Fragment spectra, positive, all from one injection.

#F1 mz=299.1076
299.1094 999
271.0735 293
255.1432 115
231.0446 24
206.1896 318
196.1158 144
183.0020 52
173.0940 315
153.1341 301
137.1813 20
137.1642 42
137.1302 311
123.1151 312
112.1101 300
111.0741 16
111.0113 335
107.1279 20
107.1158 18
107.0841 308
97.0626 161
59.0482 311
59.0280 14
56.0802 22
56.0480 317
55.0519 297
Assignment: Ion formula probably C12H20NaO7+. A better scan would help confirm this. Eluted at 24.3 min.

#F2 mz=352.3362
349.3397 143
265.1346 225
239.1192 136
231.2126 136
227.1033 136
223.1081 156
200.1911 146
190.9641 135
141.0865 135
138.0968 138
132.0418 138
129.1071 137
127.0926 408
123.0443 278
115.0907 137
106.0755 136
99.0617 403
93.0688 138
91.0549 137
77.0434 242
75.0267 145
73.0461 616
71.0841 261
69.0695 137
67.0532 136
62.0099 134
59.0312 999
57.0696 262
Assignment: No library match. No confident formula. Fragments with one fitting formula: 93.0688 C7H9+, 71.0841 C5H11+, 69.0695 C5H9+, 67.0532 C5H7+, 57.0696 C4H9+. Eluted at 24.4 min.

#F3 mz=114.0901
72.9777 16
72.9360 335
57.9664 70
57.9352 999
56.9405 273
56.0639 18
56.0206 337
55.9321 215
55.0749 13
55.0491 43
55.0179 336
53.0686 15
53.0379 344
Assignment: Composition C6H12NO+; not identified further. Some main peaks are unassigned, so the spectrum may be mixed. Eluted at 24.5 min.

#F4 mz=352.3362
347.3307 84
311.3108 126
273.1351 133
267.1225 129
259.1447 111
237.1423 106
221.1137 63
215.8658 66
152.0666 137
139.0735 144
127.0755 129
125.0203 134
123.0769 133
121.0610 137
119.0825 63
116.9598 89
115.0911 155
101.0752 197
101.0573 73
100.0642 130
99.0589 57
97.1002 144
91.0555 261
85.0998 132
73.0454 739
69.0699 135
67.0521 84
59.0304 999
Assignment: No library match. No confident formula. Fragments with one fitting formula: 97.1002 C7H13+, 85.0998 C6H13+, 69.0699 C5H9+. Eluted at 24.5 min.

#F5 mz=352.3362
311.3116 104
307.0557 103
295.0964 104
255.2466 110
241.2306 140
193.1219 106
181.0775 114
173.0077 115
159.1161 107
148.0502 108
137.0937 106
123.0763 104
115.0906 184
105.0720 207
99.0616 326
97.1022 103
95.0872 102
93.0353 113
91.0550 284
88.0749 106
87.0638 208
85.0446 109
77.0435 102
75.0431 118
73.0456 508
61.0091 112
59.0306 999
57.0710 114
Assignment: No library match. No confident formula. Fragments with one fitting formula: 88.0749 C4H10NO+, 75.0431 C3H7O2+. Eluted at 24.3 min.

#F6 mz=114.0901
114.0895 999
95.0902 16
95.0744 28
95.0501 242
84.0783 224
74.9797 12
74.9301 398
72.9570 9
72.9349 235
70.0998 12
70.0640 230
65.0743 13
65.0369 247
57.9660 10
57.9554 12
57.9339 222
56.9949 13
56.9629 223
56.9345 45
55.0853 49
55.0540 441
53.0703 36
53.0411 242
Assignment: Ion C6H12NO+, likely [M+H]+ of C6H11NO; structure open. Eluted at 24.7 min.

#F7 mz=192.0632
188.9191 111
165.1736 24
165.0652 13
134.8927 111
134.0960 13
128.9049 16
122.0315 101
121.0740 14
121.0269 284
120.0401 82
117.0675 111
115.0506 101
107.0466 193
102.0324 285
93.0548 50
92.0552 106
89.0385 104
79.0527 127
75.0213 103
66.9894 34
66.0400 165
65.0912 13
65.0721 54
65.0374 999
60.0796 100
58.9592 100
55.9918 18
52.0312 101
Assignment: Ion C10H10NO3+, likely [M+H]+ of C10H9NO3; structure open. (p = 0.76). Eluted at 24.6 min.
Assigned peaks: 65.0374 C5H5+; 79.0527 C6H7+; 89.0385 C7H5+; 102.0324 C7H4N+ (C3H6O3 lost); 121.0269 C7H5O2+ (C3H5NO lost)

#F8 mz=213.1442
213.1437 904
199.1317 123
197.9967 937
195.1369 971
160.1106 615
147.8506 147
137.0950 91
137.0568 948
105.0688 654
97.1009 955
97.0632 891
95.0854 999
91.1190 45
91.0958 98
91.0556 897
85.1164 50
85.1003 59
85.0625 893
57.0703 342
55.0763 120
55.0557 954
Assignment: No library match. No confident formula. Fragments with one fitting formula: 85.1003 C6H13+, 57.0703 C4H9+. Eluted at 24.5 min.

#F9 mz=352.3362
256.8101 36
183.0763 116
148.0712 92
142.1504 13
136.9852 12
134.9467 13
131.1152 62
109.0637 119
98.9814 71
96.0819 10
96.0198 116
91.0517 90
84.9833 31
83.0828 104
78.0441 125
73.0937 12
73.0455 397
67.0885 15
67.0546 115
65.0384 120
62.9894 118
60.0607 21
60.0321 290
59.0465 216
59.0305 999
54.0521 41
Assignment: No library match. No confident formula. Fragments with one fitting formula: 67.0546 C5H7+, 65.0384 C5H5+. Eluted at 24.2 min.

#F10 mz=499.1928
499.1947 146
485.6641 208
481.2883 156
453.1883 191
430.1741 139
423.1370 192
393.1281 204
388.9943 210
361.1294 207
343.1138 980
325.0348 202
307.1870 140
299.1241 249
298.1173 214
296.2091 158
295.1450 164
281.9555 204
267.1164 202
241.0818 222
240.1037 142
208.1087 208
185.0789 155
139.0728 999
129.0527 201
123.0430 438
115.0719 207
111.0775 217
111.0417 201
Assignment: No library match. No confident formula. Mass differences fit CH2O2 to 453.1883. Eluted at 24.4 min.

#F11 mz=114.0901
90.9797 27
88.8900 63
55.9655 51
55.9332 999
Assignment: Ion formula probably C6H12NO+. Some main peaks are unassigned, so the spectrum may be mixed. Eluted at 24.4 min.

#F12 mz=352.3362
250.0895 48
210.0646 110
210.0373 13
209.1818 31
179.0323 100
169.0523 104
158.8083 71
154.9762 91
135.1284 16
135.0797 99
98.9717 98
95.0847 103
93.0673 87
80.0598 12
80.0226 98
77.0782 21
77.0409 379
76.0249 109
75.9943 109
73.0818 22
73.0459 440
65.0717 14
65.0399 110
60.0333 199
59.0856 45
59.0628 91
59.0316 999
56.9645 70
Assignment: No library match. No confident formula. Fragments with one fitting formula: 135.0797 C9H11O+, 95.0847 C7H11+, 80.0226 C3H2N3+. Eluted at 24.3 min.

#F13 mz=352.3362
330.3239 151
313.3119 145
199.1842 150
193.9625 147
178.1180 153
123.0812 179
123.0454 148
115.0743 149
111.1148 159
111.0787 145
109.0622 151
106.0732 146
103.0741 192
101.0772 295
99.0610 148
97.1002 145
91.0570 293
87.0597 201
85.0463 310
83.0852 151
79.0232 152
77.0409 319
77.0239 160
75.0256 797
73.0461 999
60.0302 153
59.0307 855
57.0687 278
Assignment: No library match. No confident formula. Fragments with one fitting formula: 97.1002 C7H13+, 83.0852 C6H11+, 57.0687 C4H9+. Eluted at 24.5 min.

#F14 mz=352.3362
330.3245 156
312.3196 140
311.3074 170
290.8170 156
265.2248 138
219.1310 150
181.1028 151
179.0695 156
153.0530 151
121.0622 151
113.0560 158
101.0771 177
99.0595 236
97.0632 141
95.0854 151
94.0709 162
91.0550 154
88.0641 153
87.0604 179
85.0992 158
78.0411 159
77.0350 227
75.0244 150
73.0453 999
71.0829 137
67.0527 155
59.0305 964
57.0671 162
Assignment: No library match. No confident formula. Fragments with one fitting formula: 95.0854 C7H11+. Eluted at 24.6 min.

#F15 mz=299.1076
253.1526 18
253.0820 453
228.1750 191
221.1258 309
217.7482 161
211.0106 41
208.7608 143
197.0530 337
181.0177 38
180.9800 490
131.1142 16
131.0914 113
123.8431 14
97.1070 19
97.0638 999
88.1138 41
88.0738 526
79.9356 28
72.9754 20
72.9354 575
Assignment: Ion formula probably C12H20NaO7+. A better scan would help confirm this. Some main peaks are unassigned, so the spectrum may be mixed. Eluted at 24.3 min.

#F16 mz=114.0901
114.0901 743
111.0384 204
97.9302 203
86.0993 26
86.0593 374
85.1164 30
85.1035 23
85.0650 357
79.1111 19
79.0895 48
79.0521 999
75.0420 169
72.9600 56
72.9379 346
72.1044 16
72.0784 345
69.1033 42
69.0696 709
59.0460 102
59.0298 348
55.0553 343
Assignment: Ion C6H12NO+, likely [M+H]+ of C6H11NO; structure open. Eluted at 24.5 min.

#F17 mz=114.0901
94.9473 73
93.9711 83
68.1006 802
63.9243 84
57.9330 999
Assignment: Ion formula probably C6H12NO+. Some main peaks are unassigned, so the spectrum may be mixed. Eluted at 24.7 min.

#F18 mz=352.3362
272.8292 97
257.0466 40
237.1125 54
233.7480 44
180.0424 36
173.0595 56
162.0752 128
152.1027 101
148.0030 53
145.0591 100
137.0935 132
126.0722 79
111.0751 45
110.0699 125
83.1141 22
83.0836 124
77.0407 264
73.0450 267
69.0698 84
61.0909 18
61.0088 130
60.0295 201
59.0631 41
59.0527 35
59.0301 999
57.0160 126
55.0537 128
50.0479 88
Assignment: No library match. No confident formula. Fragments with one fitting formula: 145.0591 C5H9N2O3+, 110.0699 C5H8N3+, 69.0698 C5H9+, 55.0537 C4H7+. Eluted at 24.6 min.

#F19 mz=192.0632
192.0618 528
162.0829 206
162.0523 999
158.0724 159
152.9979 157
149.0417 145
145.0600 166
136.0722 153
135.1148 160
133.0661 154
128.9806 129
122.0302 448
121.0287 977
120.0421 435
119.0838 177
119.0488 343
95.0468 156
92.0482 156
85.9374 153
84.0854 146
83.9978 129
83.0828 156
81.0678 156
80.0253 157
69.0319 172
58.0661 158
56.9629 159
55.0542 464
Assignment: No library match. No confident formula. Mass differences fit CH2O to 162.0523. Fragments with one fitting formula: 92.0482 C6H6N+, 55.0542 C4H7+. Eluted at 24.6 min.

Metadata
Organism or sample type: Brachypodium distachyon
Acquired on: 6520 Quadrupole Time-of-Flight LC/MS
Material: plant growth solution
Strain: Bd21 and SBW25
Title: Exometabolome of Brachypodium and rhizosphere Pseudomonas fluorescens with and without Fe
